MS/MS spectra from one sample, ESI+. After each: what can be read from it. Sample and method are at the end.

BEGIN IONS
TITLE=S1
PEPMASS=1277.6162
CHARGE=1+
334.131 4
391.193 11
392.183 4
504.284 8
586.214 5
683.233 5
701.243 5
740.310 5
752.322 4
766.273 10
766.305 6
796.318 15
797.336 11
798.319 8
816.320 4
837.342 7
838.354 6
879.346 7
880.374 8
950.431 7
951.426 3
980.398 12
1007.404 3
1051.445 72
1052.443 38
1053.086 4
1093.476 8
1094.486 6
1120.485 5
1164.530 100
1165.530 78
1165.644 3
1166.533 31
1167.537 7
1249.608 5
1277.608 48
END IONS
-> Likely Actinomycin D-CD, CCC(C)C1NC(=O)C(NC(=O)c2cccc3oc4c(C)c(=O)c(N)c(C(=O)NC5C(=O)NC(C(C)C)C(=O)N6CCCC6C(=O)N(C)CC(=O)N(C)C(C(C)C)C(=O)OC5C)c-4nc23)C(C)OC(=O)C(C(C)C)N(C)C(=O)CN(C)C(=O)C2CCCN2C1=O or a close isomer (C62H86N12O16, [M+Na]+). Class: Peptidomimetics. Confidence 0.72. Eluted at 144 s.
Structure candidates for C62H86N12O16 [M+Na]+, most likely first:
  Actinomycin D, Cc1c2oc3c(C)ccc(C(=O)NC4C(=O)NC(C(C)C)C(=O)N5CCCC5C(=O)N(C)CC(=O)N(C)C(C(C)C)C(=O)OC4C)c3nc-2c(C(=O)NC2C(=O)NC(C(C)C)C(=O)N3CCCC3C(=O)N(C)CC(=O)N(C)C(C(C)C)C(=O)OC2C)c(N)c1=O, p=0.16
  Cc1c2oc3c(C)ccc(C(=O)OC(C)C4NC(=O)C(C(C)C)N(C)C(=O)CN(C)C(=O)C5CCCN5C(=O)C(C(C)C)NC4=O)c3nc-2c(C(=O)OC(C)C2NC(=O)C(C(C)C)N(C)C(=O)CN(C)C(=O)C3CCCN3C(=O)C(C(C)C)NC2=O)c(N)c1=O, p=0.09
  Cc1c2oc3c(C)ccc(C(=O)NC4C(=O)NC(C(C)C)C(=O)N5CCCC5C(=O)N(C)CC(=O)N(C)C(C(C)C)C(=O)OC4C)c3nc-2c(C(=O)NC2C(=O)CC2OC(=O)C(C(C)C)N(C)C(=O)CN(C)C(=O)C2CCCN2C(=O)C(N)C(C)C)c(N)c1=O, p=0.06
  Actinomycin D-CD, CCC(C)C1NC(=O)C(NC(=O)c2cccc3oc4c(C)c(=O)c(N)c(C(=O)NC5C(=O)NC(C(C)C)C(=O)N6CCCC6C(=O)N(C)CC(=O)N(C)C(C(C)C)C(=O)OC5C)c-4nc23)C(C)OC(=O)C(C(C)C)N(C)C(=O)CN(C)C(=O)C2CCCN2C1=O, p=0.05
  not listed, p=0.64

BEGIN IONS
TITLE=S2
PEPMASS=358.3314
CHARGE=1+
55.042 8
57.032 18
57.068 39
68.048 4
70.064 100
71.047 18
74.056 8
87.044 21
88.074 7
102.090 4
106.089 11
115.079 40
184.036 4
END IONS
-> Likely formula C21H43NO3 ([M+H]+, ion C21H44NO3+). Confidence 0.85. Eluted at 144 s.
Peak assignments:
  57.032 = C3H5O+
  57.068 = C4H9+
  70.064 = C4H8N+
  87.044 = C4H7O2+
  88.074 = C4H10NO+
  102.090 = C5H12NO+

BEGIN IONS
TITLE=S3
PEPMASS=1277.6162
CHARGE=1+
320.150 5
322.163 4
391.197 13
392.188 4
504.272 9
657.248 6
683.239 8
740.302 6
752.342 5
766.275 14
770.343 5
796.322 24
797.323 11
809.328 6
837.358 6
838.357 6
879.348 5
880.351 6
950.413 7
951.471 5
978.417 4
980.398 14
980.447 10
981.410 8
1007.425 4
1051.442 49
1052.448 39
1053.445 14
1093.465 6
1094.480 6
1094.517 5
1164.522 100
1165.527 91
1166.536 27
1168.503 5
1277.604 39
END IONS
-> Likely Actinomycin D-CD, CCC(C)C1NC(=O)C(NC(=O)c2cccc3oc4c(C)c(=O)c(N)c(C(=O)NC5C(=O)NC(C(C)C)C(=O)N6CCCC6C(=O)N(C)CC(=O)N(C)C(C(C)C)C(=O)OC5C)c-4nc23)C(C)OC(=O)C(C(C)C)N(C)C(=O)CN(C)C(=O)C2CCCN2C1=O or a close isomer (C62H86N12O16, [M+Na]+). Class: Peptidomimetics. Confidence 0.73. Eluted at 143 s.
Structure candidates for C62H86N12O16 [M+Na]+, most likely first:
  Actinomycin D, Cc1c2oc3c(C)ccc(C(=O)NC4C(=O)NC(C(C)C)C(=O)N5CCCC5C(=O)N(C)CC(=O)N(C)C(C(C)C)C(=O)OC4C)c3nc-2c(C(=O)NC2C(=O)NC(C(C)C)C(=O)N3CCCC3C(=O)N(C)CC(=O)N(C)C(C(C)C)C(=O)OC2C)c(N)c1=O, p=0.16
  Cc1c2oc3c(C)ccc(C(=O)OC(C)C4NC(=O)C(C(C)C)N(C)C(=O)CN(C)C(=O)C5CCCN5C(=O)C(C(C)C)NC4=O)c3nc-2c(C(=O)OC(C)C2NC(=O)C(C(C)C)N(C)C(=O)CN(C)C(=O)C3CCCN3C(=O)C(C(C)C)NC2=O)c(N)c1=O, p=0.09
  Cc1c2oc3c(C)ccc(C(=O)NC4C(=O)NC(C(C)C)C(=O)N5CCCC5C(=O)N(C)CC(=O)N(C)C(C(C)C)C(=O)OC4C)c3nc-2c(C(=O)NC2C(=O)CC2OC(=O)C(C(C)C)N(C)C(=O)CN(C)C(=O)C2CCCN2C(=O)C(N)C(C)C)c(N)c1=O, p=0.06
  Actinomycin D-CD, CCC(C)C1NC(=O)C(NC(=O)c2cccc3oc4c(C)c(=O)c(N)c(C(=O)NC5C(=O)NC(C(C)C)C(=O)N6CCCC6C(=O)N(C)CC(=O)N(C)C(C(C)C)C(=O)OC5C)c-4nc23)C(C)OC(=O)C(C(C)C)N(C)C(=O)CN(C)C(=O)C2CCCN2C1=O, p=0.05
  not listed, p=0.64

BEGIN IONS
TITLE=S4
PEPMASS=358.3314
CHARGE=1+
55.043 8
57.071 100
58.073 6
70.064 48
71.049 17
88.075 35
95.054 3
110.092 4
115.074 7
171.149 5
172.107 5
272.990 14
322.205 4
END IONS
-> Ion formula probably C21H44NO3+. Confidence 0.68. Eluted at 142 s.
Peak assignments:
  57.071 = C4H9+
  70.064 = C4H8N+
  71.049 = C4H7O+
  88.075 = C4H10NO+
  115.074 = C6H11O2+

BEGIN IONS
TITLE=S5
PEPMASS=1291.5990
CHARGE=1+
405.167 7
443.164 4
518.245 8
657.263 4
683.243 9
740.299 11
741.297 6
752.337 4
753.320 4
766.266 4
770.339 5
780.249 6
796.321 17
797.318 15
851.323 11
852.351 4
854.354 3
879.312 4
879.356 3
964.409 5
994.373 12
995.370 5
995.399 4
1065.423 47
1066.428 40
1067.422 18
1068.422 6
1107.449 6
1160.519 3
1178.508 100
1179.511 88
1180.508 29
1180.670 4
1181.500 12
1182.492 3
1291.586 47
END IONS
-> Ion formula probably C62H84N12NaO17+. Class: Peptidomimetics. Confidence 0.62. Eluted at 144 s.

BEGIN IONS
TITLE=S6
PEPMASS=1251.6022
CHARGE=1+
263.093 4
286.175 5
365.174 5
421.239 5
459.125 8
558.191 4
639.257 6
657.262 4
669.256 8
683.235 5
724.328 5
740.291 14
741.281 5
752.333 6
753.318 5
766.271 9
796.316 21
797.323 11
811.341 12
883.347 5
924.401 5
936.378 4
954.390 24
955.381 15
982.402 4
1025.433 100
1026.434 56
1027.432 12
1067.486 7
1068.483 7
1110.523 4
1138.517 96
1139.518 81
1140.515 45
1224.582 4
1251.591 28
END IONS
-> Likely formula C60H84N12O16 ([M+Na]+, ion C60H84N12NaO16+). Confidence 0.75. Eluted at 142 s.
Structure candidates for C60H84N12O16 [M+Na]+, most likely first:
  Actinomycin D4, CC1=C2Oc3c(C)ccc(C(=O)NC4C(=O)NC(C)C(=O)N5CCCC5C(=O)N(C)CC(=O)N(C)C(C(C)C)C(=O)OC4C)c3NC2C(C(=O)NC2C(=O)NC(C(C)C)C(=O)N3CCCC3C(=O)N(C)CC(=O)N(C)C(C(C)C)C(=O)OC2C)=C(N)C1=O, p=0.07
  Cc1c2oc3c(C)ccc(C(=O)NC4C(=O)NC(C(C)C)C(=O)N(C)CC(=O)N(C)CC(=O)N(C)C(C(C)C)C(=O)OC4C)c3nc-2c(C(=O)NC2C(=O)NC(C(C)C)C(=O)N3CCCC3C(=O)N(C)CC(=O)N(C)C(C(C)C)C(=O)OC2C)c(N)c1=O, p=0.05
  Cc1c2oc3c(C)ccc(C(=O)NC4C(=O)NC(C(C)C)C(=O)N5CCCC5C(=O)N(C)CC(=O)N(C)C(C(C)C)C(=O)OC4C)c3nc-2c(C(=O)NC2CC(C)OC(=O)C(C(C)C)N(C)C(=O)N(C)C(=O)CN(C)C(=O)C(C(C)C)NC2=O)c(N)c1=O, p=0.05
  Actinomycin F9, Cc1c2oc3c(C)ccc(C(=O)NC4C(O)=NC(C(C)C)C(=O)N5CCCC5C(=O)N(C)CC(=O)N(C)C(C(C)C)C(=O)OC4C)c3nc-2c(C(=O)NC2C(O)=NC(C(C)C)C(=O)N(C)CC(=O)N(C)CC(=O)N(C)C(C(C)C)C(=O)OC2C)c(N)c1=O, p=0.04
  not listed, p=0.79

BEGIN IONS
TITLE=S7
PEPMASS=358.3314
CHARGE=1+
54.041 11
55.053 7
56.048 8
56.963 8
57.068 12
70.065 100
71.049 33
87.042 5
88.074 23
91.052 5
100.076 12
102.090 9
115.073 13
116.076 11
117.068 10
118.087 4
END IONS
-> Ion formula probably C21H44NO3+. This scan alone may not settle the call. Confidence 0.85. Eluted at 145 s.
Peak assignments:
  55.053 = C4H7+
  56.048 = C3H6N+
  70.065 = C4H8N+
  71.049 = C4H7O+
  87.042 = C4H7O2+
  88.074 = C4H10NO+
  100.076 = C5H10NO+
  102.090 = C5H12NO+
  117.068 = C9H9+

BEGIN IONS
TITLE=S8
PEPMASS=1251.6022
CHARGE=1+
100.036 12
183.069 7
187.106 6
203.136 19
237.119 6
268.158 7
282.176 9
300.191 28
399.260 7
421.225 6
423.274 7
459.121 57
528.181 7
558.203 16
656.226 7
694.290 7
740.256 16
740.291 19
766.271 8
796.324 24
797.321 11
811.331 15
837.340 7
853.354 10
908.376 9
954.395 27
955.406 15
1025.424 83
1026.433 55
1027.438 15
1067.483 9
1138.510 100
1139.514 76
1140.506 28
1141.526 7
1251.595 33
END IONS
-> Likely formula C60H84N12O16 ([M+Na]+, ion C60H84N12NaO16+). This scan alone may not settle the call. Confidence 0.71. Eluted at 143 s.
Peak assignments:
  100.036 = C2H7NNaO2+
  1251.595 = precursor
Structure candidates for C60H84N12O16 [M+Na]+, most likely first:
  Actinomycin D4, CC1=C2Oc3c(C)ccc(C(=O)NC4C(=O)NC(C)C(=O)N5CCCC5C(=O)N(C)CC(=O)N(C)C(C(C)C)C(=O)OC4C)c3NC2C(C(=O)NC2C(=O)NC(C(C)C)C(=O)N3CCCC3C(=O)N(C)CC(=O)N(C)C(C(C)C)C(=O)OC2C)=C(N)C1=O, p=0.05
  Cc1c2oc3c(C)ccc(C(=O)NC4C(=O)NC(C(C)C)C(=O)N(C)CC(=O)N(C)CC(=O)N(C)C(C(C)C)C(=O)OC4C)c3nc-2c(C(=O)NC2C(=O)NC(C(C)C)C(=O)N3CCCC3C(=O)N(C)CC(=O)N(C)C(C(C)C)C(=O)OC2C)c(N)c1=O, p=0.04
  Cc1c2oc3c(C)ccc(C(=O)NC4C(=O)NC(C(C)C)C(=O)N5CCCC5C(=O)N(C)CC(=O)N(C)C(C(C)C)C(=O)OC4C)c3nc-2c(C(=O)NC2CC(C)OC(=O)C(C(C)C)N(C)C(=O)N(C)C(=O)CN(C)C(=O)C(C(C)C)NC2=O)c(N)c1=O, p=0.03
  Actinomycin F9, Cc1c2oc3c(C)ccc(C(=O)NC4C(O)=NC(C(C)C)C(=O)N5CCCC5C(=O)N(C)CC(=O)N(C)C(C(C)C)C(=O)OC4C)c3nc-2c(C(=O)NC2C(O)=NC(C(C)C)C(=O)N(C)CC(=O)N(C)CC(=O)N(C)C(C(C)C)C(=O)OC2C)c(N)c1=O, p=0.03
  not listed, p=0.85

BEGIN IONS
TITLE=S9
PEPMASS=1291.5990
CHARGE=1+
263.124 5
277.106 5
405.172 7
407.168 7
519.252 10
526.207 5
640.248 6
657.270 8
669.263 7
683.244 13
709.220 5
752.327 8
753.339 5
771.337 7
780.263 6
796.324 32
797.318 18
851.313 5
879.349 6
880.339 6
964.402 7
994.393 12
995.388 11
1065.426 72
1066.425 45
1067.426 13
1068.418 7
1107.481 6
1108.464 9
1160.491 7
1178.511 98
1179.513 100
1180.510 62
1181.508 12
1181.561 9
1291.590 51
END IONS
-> Ion formula probably C62H84N12NaO17+. Class: Peptidomimetics. Confidence 0.62. Eluted at 143 s.

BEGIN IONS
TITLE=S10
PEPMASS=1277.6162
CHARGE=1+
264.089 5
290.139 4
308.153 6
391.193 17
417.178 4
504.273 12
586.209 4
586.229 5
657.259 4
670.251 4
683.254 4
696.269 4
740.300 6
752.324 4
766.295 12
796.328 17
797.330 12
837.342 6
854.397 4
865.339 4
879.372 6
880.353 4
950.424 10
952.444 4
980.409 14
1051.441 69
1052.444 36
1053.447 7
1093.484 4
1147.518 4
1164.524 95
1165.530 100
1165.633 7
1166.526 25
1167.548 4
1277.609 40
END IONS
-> Likely Actinomycin D-CD, CCC(C)C1NC(=O)C(NC(=O)c2cccc3oc4c(C)c(=O)c(N)c(C(=O)NC5C(=O)NC(C(C)C)C(=O)N6CCCC6C(=O)N(C)CC(=O)N(C)C(C(C)C)C(=O)OC5C)c-4nc23)C(C)OC(=O)C(C(C)C)N(C)C(=O)CN(C)C(=O)C2CCCN2C1=O or a close isomer (C62H86N12O16, [M+Na]+). Class: Peptidomimetics. Confidence 0.72. Eluted at 143 s.
Structure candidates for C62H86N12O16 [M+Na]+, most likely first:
  Actinomycin D, Cc1c2oc3c(C)ccc(C(=O)NC4C(=O)NC(C(C)C)C(=O)N5CCCC5C(=O)N(C)CC(=O)N(C)C(C(C)C)C(=O)OC4C)c3nc-2c(C(=O)NC2C(=O)NC(C(C)C)C(=O)N3CCCC3C(=O)N(C)CC(=O)N(C)C(C(C)C)C(=O)OC2C)c(N)c1=O, p=0.16
  Cc1c2oc3c(C)ccc(C(=O)OC(C)C4NC(=O)C(C(C)C)N(C)C(=O)CN(C)C(=O)C5CCCN5C(=O)C(C(C)C)NC4=O)c3nc-2c(C(=O)OC(C)C2NC(=O)C(C(C)C)N(C)C(=O)CN(C)C(=O)C3CCCN3C(=O)C(C(C)C)NC2=O)c(N)c1=O, p=0.09
  Cc1c2oc3c(C)ccc(C(=O)NC4C(=O)NC(C(C)C)C(=O)N5CCCC5C(=O)N(C)CC(=O)N(C)C(C(C)C)C(=O)OC4C)c3nc-2c(C(=O)NC2C(=O)CC2OC(=O)C(C(C)C)N(C)C(=O)CN(C)C(=O)C2CCCN2C(=O)C(N)C(C)C)c(N)c1=O, p=0.06
  Actinomycin D-CD, CCC(C)C1NC(=O)C(NC(=O)c2cccc3oc4c(C)c(=O)c(N)c(C(=O)NC5C(=O)NC(C(C)C)C(=O)N6CCCC6C(=O)N(C)CC(=O)N(C)C(C(C)C)C(=O)OC5C)c-4nc23)C(C)OC(=O)C(C(C)C)N(C)C(=O)CN(C)C(=O)C2CCCN2C1=O, p=0.05
  not listed, p=0.64

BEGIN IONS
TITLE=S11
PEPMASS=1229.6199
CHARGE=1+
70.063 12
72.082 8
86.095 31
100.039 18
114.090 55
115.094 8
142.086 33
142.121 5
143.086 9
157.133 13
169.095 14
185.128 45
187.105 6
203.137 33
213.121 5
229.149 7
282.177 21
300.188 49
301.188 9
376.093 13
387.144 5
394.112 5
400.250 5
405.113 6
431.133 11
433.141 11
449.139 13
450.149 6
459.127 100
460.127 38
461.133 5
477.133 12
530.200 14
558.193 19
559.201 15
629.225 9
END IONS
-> Ion formula probably C60H85N12O16+. Class: Peptidomimetics. Confidence 0.86. Eluted at 141 s.
Peak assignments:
  70.063 = C4H8N+
  72.082 = C4H10N+
  86.095 = C5H12N+
  100.039 = C4H6NO2+
  114.090 = C6H12NO+
  142.086 = C7H12NO2+
  143.086 = C11H11+
  157.133 = C8H17N2O+
  185.128 = C9H17N2O2+

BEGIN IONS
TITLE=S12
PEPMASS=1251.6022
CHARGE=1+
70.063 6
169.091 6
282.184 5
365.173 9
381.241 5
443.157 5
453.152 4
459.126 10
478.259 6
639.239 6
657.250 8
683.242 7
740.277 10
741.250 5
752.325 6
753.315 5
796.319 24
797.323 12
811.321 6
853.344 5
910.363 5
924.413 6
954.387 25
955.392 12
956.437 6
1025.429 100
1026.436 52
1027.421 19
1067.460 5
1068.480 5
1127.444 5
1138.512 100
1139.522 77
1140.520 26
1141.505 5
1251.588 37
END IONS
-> Likely formula C60H84N12O16 ([M+Na]+, ion C60H84N12NaO16+). Confidence 0.75. Eluted at 142 s.
Peak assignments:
  70.063 = C4H8N+
  1251.588 = precursor
Structure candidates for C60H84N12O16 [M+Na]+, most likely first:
  Actinomycin D4, CC1=C2Oc3c(C)ccc(C(=O)NC4C(=O)NC(C)C(=O)N5CCCC5C(=O)N(C)CC(=O)N(C)C(C(C)C)C(=O)OC4C)c3NC2C(C(=O)NC2C(=O)NC(C(C)C)C(=O)N3CCCC3C(=O)N(C)CC(=O)N(C)C(C(C)C)C(=O)OC2C)=C(N)C1=O, p=0.07
  Cc1c2oc3c(C)ccc(C(=O)NC4C(=O)NC(C(C)C)C(=O)N(C)CC(=O)N(C)CC(=O)N(C)C(C(C)C)C(=O)OC4C)c3nc-2c(C(=O)NC2C(=O)NC(C(C)C)C(=O)N3CCCC3C(=O)N(C)CC(=O)N(C)C(C(C)C)C(=O)OC2C)c(N)c1=O, p=0.05
  Cc1c2oc3c(C)ccc(C(=O)NC4C(=O)NC(C(C)C)C(=O)N5CCCC5C(=O)N(C)CC(=O)N(C)C(C(C)C)C(=O)OC4C)c3nc-2c(C(=O)NC2CC(C)OC(=O)C(C(C)C)N(C)C(=O)N(C)C(=O)CN(C)C(=O)C(C(C)C)NC2=O)c(N)c1=O, p=0.05
  Actinomycin F9, Cc1c2oc3c(C)ccc(C(=O)NC4C(O)=NC(C(C)C)C(=O)N5CCCC5C(=O)N(C)CC(=O)N(C)C(C(C)C)C(=O)OC4C)c3nc-2c(C(=O)NC2C(O)=NC(C(C)C)C(=O)N(C)CC(=O)N(C)CC(=O)N(C)C(C(C)C)C(=O)OC2C)c(N)c1=O, p=0.04
  not listed, p=0.79

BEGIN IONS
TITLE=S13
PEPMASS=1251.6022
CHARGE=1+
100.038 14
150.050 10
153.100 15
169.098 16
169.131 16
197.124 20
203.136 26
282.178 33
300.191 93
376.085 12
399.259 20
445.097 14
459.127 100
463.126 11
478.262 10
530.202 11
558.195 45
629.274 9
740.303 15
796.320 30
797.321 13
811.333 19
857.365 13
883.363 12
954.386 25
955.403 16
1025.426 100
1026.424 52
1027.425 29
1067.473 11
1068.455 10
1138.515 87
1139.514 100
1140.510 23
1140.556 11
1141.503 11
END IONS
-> Likely formula C60H84N12O16 ([M+Na]+, ion C60H84N12NaO16+). This scan alone may not settle the call. Confidence 0.71. Eluted at 143 s.
Peak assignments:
  153.100 = C6H14N2NaO+
  169.131 = C7H18N2NaO+
Structure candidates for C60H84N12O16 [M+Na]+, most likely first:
  Actinomycin D4, CC1=C2Oc3c(C)ccc(C(=O)NC4C(=O)NC(C)C(=O)N5CCCC5C(=O)N(C)CC(=O)N(C)C(C(C)C)C(=O)OC4C)c3NC2C(C(=O)NC2C(=O)NC(C(C)C)C(=O)N3CCCC3C(=O)N(C)CC(=O)N(C)C(C(C)C)C(=O)OC2C)=C(N)C1=O, p=0.05
  Cc1c2oc3c(C)ccc(C(=O)NC4C(=O)NC(C(C)C)C(=O)N(C)CC(=O)N(C)CC(=O)N(C)C(C(C)C)C(=O)OC4C)c3nc-2c(C(=O)NC2C(=O)NC(C(C)C)C(=O)N3CCCC3C(=O)N(C)CC(=O)N(C)C(C(C)C)C(=O)OC2C)c(N)c1=O, p=0.04
  Cc1c2oc3c(C)ccc(C(=O)NC4C(=O)NC(C(C)C)C(=O)N5CCCC5C(=O)N(C)CC(=O)N(C)C(C(C)C)C(=O)OC4C)c3nc-2c(C(=O)NC2CC(C)OC(=O)C(C(C)C)N(C)C(=O)N(C)C(=O)CN(C)C(=O)C(C(C)C)NC2=O)c(N)c1=O, p=0.03
  Actinomycin F9, Cc1c2oc3c(C)ccc(C(=O)NC4C(O)=NC(C(C)C)C(=O)N5CCCC5C(=O)N(C)CC(=O)N(C)C(C(C)C)C(=O)OC4C)c3nc-2c(C(=O)NC2C(O)=NC(C(C)C)C(=O)N(C)CC(=O)N(C)CC(=O)N(C)C(C(C)C)C(=O)OC2C)c(N)c1=O, p=0.03
  not listed, p=0.85

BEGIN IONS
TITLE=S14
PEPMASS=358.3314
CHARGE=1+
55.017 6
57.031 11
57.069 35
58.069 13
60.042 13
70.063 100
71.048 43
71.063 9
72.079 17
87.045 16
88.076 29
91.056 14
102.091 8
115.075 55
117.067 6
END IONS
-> Ion formula probably C21H44NO3+. This scan alone may not settle the call. Confidence 0.79. Eluted at 143 s.
Peak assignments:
  55.017 = C3H3O+
  57.069 = C4H9+
  70.063 = C4H8N+
  71.048 = C4H7O+
  87.045 = C4H7O2+
  88.076 = C4H10NO+
  102.091 = C5H12NO+
  115.075 = C6H11O2+

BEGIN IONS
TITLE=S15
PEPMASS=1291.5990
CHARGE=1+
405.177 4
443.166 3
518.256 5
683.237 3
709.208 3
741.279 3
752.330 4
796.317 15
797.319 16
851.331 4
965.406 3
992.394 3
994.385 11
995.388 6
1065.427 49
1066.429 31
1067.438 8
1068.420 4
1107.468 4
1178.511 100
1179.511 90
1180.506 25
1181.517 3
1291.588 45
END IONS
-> Ion formula probably C62H84N12NaO17+. Class: Peptidomimetics. Confidence 0.62. Eluted at 145 s.

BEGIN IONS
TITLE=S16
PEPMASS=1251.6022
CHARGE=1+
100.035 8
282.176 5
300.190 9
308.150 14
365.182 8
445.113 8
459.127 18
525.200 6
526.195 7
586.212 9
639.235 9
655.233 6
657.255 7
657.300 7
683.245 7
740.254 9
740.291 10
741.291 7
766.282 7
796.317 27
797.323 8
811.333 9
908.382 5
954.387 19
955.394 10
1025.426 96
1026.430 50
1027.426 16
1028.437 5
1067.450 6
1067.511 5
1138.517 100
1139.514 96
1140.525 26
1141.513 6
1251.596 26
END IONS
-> Likely formula C60H84N12O16 ([M+Na]+, ion C60H84N12NaO16+). Confidence 0.75. Eluted at 143 s.
Structure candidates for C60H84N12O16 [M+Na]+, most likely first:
  Actinomycin D4, CC1=C2Oc3c(C)ccc(C(=O)NC4C(=O)NC(C)C(=O)N5CCCC5C(=O)N(C)CC(=O)N(C)C(C(C)C)C(=O)OC4C)c3NC2C(C(=O)NC2C(=O)NC(C(C)C)C(=O)N3CCCC3C(=O)N(C)CC(=O)N(C)C(C(C)C)C(=O)OC2C)=C(N)C1=O, p=0.07
  Cc1c2oc3c(C)ccc(C(=O)NC4C(=O)NC(C(C)C)C(=O)N(C)CC(=O)N(C)CC(=O)N(C)C(C(C)C)C(=O)OC4C)c3nc-2c(C(=O)NC2C(=O)NC(C(C)C)C(=O)N3CCCC3C(=O)N(C)CC(=O)N(C)C(C(C)C)C(=O)OC2C)c(N)c1=O, p=0.05
  Cc1c2oc3c(C)ccc(C(=O)NC4C(=O)NC(C(C)C)C(=O)N5CCCC5C(=O)N(C)CC(=O)N(C)C(C(C)C)C(=O)OC4C)c3nc-2c(C(=O)NC2CC(C)OC(=O)C(C(C)C)N(C)C(=O)N(C)C(=O)CN(C)C(=O)C(C(C)C)NC2=O)c(N)c1=O, p=0.05
  Actinomycin F9, Cc1c2oc3c(C)ccc(C(=O)NC4C(O)=NC(C(C)C)C(=O)N5CCCC5C(=O)N(C)CC(=O)N(C)C(C(C)C)C(=O)OC4C)c3nc-2c(C(=O)NC2C(O)=NC(C(C)C)C(=O)N(C)CC(=O)N(C)CC(=O)N(C)C(C(C)C)C(=O)OC2C)c(N)c1=O, p=0.04
  not listed, p=0.79

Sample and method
Organism: Antarctic bacteria
MS platform: Agilent QTOF
Study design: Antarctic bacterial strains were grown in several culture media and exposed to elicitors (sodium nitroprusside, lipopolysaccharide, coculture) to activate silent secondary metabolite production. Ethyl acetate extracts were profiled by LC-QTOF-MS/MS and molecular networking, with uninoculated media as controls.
This injection: medium: YES
Title: Genomic and metabolomic analysis of Antarctic bacteria revealed culture and elicitation conditions for the production of antimicrobial compounds
MassIVE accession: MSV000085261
